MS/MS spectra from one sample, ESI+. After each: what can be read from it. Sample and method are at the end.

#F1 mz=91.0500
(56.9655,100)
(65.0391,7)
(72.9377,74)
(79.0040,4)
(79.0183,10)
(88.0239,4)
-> Formula: undetermined. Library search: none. RT = 15 s

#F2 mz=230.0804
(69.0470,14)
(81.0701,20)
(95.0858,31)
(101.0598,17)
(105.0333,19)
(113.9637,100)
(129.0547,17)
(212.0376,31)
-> By mass alone: 129.0547 C6H9O3+, 101.0598 C5H9O2+, 95.0858 C7H11+, 81.0701 C6H9+. Formula: undetermined. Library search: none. RT = 28 s

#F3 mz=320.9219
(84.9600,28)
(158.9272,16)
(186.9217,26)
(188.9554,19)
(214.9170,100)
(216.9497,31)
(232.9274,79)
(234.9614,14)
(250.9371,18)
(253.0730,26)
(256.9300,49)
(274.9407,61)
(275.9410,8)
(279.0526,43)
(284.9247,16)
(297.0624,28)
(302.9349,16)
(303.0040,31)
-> Reads as inorganic or metal-containing ion. Confidence 0.65. RT = 72 s

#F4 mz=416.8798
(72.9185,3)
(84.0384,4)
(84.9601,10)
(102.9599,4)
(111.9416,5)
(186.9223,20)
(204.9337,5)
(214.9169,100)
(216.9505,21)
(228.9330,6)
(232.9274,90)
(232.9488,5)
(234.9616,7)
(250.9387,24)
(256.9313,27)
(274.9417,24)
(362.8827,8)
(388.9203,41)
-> Reads as inorganic or metal-containing ion. Confidence 0.65. RT = 73 s

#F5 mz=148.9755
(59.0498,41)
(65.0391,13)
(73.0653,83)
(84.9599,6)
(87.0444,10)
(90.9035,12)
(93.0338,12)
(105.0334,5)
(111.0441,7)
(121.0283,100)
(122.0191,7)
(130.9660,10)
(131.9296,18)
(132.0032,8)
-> Neutral losses: H2O to 130.9660. Formula: undetermined. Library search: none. RT = 159 s

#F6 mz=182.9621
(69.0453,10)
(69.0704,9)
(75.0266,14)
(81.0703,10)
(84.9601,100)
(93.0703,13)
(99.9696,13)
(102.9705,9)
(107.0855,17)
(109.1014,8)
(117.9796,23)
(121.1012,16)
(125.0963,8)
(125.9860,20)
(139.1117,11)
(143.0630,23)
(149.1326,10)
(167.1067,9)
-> Formula: undetermined. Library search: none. RT = 454 s

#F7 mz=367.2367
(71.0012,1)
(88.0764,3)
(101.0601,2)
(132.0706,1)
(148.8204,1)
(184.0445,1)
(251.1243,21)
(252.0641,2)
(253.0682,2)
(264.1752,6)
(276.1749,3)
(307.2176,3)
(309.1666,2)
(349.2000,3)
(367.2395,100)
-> Neutral losses: C2H4O2 to 307.2176, C3H9NO2 to 276.1749. By mass alone: 101.0601 C5H9O2+, 88.0764 C4H10NO+. Formula: undetermined. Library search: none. RT = 478 s

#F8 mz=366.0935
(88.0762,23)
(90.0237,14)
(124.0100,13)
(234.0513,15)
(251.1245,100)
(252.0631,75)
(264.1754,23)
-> Ion formula C18H17NNaO6+; adduct and structure open. Another ion of the same compound would help confirm this. Some main peaks are unassigned, so the spectrum may be mixed. RT = 479 s

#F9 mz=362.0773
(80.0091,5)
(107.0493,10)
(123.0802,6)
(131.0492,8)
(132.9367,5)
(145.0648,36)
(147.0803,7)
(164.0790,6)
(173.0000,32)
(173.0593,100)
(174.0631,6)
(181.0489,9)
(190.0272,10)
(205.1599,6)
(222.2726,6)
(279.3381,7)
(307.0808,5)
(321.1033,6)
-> Ion formula probably C18H17ClNO5+. Confidence 0.80. RT = 504 s.
Peak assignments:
- 190.0272: C7H9ClNO3+
- 181.0489: C9H9O4+
- 173.0593: C11H9O2+
- 173.0000: C7H6ClO3+
- 147.0803: C10H11O+
- 145.0648: C10H9O+
- 131.0492: C9H7O+
- 123.0802: C8H11O+
- 107.0493: C7H7O+

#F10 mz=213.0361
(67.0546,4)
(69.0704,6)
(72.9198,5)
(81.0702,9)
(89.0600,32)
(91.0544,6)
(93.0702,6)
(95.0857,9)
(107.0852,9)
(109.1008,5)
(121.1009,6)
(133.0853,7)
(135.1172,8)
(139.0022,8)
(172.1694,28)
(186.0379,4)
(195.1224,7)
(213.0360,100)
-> Ion formula probably C7H10NaO6+. RT = 549 s

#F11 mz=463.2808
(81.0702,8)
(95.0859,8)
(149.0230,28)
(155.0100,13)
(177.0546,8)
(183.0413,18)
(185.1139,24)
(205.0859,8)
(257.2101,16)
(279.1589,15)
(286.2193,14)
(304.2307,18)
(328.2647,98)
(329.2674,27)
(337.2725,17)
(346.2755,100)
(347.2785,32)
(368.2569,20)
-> Ion formula probably C23H44O7P+. This scan alone may not settle the call. Some main peaks are unassigned, so the spectrum may be mixed. RT = 576 s

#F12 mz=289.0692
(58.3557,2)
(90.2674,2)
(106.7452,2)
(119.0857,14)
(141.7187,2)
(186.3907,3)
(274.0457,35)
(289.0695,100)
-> Ion C15H13O6+, likely [M+H]+ of C15H12O6; structure open. Likely class: Benzopyrans. Confidence 0.82. RT = 607 s.
Peak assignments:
- 289.0695: C15H13O6+ (precursor)
- 274.0457: C14H10O6+•

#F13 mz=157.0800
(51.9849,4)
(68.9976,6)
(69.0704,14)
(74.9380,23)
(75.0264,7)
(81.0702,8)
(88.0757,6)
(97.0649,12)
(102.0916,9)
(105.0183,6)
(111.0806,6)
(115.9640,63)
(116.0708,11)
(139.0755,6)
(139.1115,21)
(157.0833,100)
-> By mass alone: 81.0702 C6H9+, 69.0704 C5H9+. Formula: undetermined. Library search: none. RT = 631 s

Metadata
Listed for the study as a whole: Bacteria, Fungi
MS platform: Q Exactive Plus
Setting: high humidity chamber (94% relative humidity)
Material: building material coupon swab
Dataset: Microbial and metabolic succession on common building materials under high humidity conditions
Tags: metabolomics, built environment
